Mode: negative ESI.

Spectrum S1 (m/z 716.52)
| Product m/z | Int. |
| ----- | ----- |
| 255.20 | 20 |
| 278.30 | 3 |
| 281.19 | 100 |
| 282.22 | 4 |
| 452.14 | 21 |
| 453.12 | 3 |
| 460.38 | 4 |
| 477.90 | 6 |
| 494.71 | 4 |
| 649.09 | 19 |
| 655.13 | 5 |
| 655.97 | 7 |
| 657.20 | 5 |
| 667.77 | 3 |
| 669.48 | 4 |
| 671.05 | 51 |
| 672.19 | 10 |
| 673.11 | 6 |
Ion formula probably C39H75NO8P-. This spectrum alone may not be enough to confirm it. It comes off at 54.2 min. Energy setting: 35.

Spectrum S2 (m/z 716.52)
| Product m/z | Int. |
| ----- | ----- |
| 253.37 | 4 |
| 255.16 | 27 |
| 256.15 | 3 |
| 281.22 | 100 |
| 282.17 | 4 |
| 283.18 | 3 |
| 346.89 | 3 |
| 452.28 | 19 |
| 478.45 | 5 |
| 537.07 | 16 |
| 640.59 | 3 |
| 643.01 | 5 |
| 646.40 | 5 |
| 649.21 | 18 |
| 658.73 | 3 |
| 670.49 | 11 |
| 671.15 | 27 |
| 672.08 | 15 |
Ion formula probably C39H75NO8P-. This spectrum alone may not be enough to confirm it. Confidence 0.78. It comes off at 54.9 min. Energy setting: 35.

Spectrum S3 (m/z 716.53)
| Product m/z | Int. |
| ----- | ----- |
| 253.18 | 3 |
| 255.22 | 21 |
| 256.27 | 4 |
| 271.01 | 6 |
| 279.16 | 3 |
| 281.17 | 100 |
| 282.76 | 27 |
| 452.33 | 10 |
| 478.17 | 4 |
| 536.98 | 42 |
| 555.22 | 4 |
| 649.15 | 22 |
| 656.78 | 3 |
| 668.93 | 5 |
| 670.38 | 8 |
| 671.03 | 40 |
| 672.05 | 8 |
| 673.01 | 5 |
Ion formula probably C39H75NO8P-. This spectrum alone may not be enough to confirm it. It comes off at 55.2 min. Energy setting: 35.

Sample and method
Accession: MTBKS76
